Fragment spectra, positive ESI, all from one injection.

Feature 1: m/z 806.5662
{"ions": [[806.568, 100, "C44H82NNaO8P+ precursor"], [146.982, 97, "C2H5NaO4P+"], [747.494, 67, "C41H73NaO8P+ (loss of C3H9N)"], [623.503, 63], [748.497, 27], [624.505, 26], [601.519, 24, "C39H69O4+"], [86.096, 13, "C5H12N+"], [751.523, 12, "C41H77NaO8P+ (loss of C3H5N)"], [602.524, 9], [749.501, 7], [627.534, 7, "C41H71O4+"], [625.511, 6], [164.992, 6, "C2H7NaO5P+"], [605.550, 4, "C39H73O4+"], [467.255, 4, "C25H40O6P+"], [465.240, 3], [752.526, 3]]}
Assignment: Ion formula probably C44H82NNaO8P+. Class: Glycerophospholipids. Confidence 0.74. tR 728 s.

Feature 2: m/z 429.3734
{"ions": [[429.374, 100, "C29H49O2+ precursor"], [411.361, 25, "C29H47O+ (loss of H2O)"], [175.112, 18, "C12H15O+"], [393.352, 9, "C29H45+ (loss of 2 H2O)"], [159.116, 9, "C12H15+"], [109.101, 8, "C8H13+"], [95.086, 7, "C7H11+"], [133.100, 6, "C10H13+"], [161.097, 6], [145.103, 6], [81.070, 6, "C6H9+"], [412.366, 6], [185.134, 5], [135.117, 5, "C10H15+"], [394.361, 5], [229.158, 5, "C16H21O+"], [123.119, 5], [147.116, 4, "C11H15+"]]}
Assignment: Tentatively CCC(CCC(C)C1CCC2C3C(=O)C=C4CC(O)CCC4(C)C3CCC12C)C(C)C or a related isomer (C29H48O2, [M+H]+). Class: Steroids and steroid derivatives. Confidence 0.51. tR 579 s.
Ranked candidates for C29H48O2 [M+H]+: 35% CCC(CCC(C)C1CCC2C3C(=O)C=C4CC(O)CCC4(C)C3CCC12C)C(C)C; 7% CCC(CCC(C)C1CCC2C3C(C=O)=C4CC(O)CCC4(C)C3CCC12C)C(C)C; 5% Stigmastane-3,6-dione, CCC(CCC(C)C1CCC2C3CC(=O)C4CC(=O)CCC4(C)C3CCC12C)C(C)C; 53% other

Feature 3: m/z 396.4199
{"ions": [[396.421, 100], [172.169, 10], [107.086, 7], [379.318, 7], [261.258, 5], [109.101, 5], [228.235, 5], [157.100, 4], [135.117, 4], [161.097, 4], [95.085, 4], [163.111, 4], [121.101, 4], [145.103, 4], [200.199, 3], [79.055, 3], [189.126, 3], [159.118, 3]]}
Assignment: Ion formula probably C26H54NO+. This scan alone may not settle the call. tR 631 s.

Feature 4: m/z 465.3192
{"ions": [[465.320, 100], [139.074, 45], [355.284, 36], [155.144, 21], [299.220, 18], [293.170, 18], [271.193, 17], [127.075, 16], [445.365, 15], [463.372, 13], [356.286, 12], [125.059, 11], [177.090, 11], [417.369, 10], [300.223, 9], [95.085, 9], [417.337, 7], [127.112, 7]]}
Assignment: Ion formula probably C25H46NaO6+. tR 577 s.

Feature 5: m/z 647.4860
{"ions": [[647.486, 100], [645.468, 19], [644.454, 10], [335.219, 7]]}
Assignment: Ion formula probably C37H68NaO7+. tR 603 s.

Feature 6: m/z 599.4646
{"ions": [[599.466, 100, "C36H64NaO5+ precursor"], [319.226, 29, "C20H31O3+"], [597.449, 9], [320.232, 8], [299.218, 2, "C15H32NaO4+"], [411.359, 2, "C27H48NaO+"], [317.212, 2, "C20H29O3+"], [493.427, 2], [596.461, 2]]}
Assignment: Ion C36H64NaO5+, likely [M+Na]+ of C36H64O5; structure open. Confidence 0.74. tR 621 s.

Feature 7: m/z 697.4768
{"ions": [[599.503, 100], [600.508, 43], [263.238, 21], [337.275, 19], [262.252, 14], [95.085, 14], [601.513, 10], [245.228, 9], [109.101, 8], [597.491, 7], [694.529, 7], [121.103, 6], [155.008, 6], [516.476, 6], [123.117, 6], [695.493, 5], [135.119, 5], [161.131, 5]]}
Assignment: By mass alone: 123.117 C9H15+, 109.101 C8H13+, 95.085 C7H11+. No confident formula. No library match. tR 576 s.

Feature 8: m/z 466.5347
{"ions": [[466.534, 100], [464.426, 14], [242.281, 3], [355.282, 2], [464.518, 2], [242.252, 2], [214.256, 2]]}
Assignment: Ion formula probably C32H68N+. tR 582 s.

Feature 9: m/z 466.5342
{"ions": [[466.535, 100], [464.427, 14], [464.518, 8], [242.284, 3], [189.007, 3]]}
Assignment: Ion formula probably C32H68N+. tR 603 s.

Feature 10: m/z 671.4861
{"ions": [[671.487, 100, "C39H68NaO7+ precursor"], [335.218, 9, "C18H32NaO4+"], [391.246, 5, "C21H36NaO5+"], [573.492, 4], [337.273, 4, "C21H37O3+"], [669.466, 3], [336.223, 3], [393.266, 2], [557.379, 2, "C32H54NaO6+"], [338.271, 1], [337.234, 1, "C18H34NaO4+"], [532.420, 1], [575.493, 1], [668.458, 1]]}
Assignment: Ion formula probably C39H68NaO7+. tR 583 s.

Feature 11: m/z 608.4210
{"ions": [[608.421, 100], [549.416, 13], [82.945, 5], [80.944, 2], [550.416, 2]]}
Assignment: Ion formula probably C36H60NNaO3P+. Another ion of the same compound would help confirm this. tR 656 s.

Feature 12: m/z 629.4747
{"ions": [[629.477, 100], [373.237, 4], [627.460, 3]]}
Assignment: The ion is C37H66NaO6+. This scan alone may not settle the call. tR 630 s.

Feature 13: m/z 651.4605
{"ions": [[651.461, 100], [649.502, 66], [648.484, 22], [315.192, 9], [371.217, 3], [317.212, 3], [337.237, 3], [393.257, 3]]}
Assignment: Ion formula probably C39H64NaO6+. This scan alone may not settle the call. tR 600 s.

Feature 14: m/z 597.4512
{"ions": [[597.451, 100, "C36H62NaO5+ precursor"], [317.208, 53, "C18H30NaO3+"], [319.224, 25, "C18H32NaO3+"], [318.215, 13], [595.434, 7], [279.230, 5, "C16H32NaO2+"], [595.479, 4], [320.228, 4], [341.212, 4], [595.388, 4], [343.221, 3], [313.209, 3], [299.205, 3]]}
Assignment: Ion formula probably C36H62NaO5+. Confidence 0.70. tR 615 s.
Ranked candidates for C36H62O5 [M+Na]+: 10% CCCCCC=CCC=CCCCCCCCC(=O)OOOC(=O)CCCCCCCC=CCC=CCCCCC; 4% CCCCCC=CCC=CCCCCCCCC(=O)OOC(=O)CCCCCCCC=CCC=CCCCCCO (in silico); 3% CCC=CCCC(O)CC=CCCCCCCCC(=O)OC(CC=CCCCCCCCC(=O)O)CCC=CCC; 83% other

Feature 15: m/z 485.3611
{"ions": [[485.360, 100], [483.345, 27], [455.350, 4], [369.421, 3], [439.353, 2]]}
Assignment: Ion formula probably C29H50NaO4+. tR 576 s.

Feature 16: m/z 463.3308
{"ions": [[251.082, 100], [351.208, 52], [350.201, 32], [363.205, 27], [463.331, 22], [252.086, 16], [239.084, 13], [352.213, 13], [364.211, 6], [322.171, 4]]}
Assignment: Tentatively 1,4-bis(octylamino)anthracene-9,10-dione, CCCCCCCCNc1ccc(NCCCCCCCC)c2c1C(=O)c1ccccc1C2=O or a related isomer (C30H42N2O2, [M+H]+). tR 633 s.

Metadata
Source given for the study: food metagenome
Mass spectrometer: maXis
Preparation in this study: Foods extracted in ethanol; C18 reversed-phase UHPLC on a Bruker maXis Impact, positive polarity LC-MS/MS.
Sample: method: C18 RP-UHPLC, positive mode, maXis Impact; dose: 10x dilution; material: food; extract: ethanol
Study: FOOD Project - Plate 1
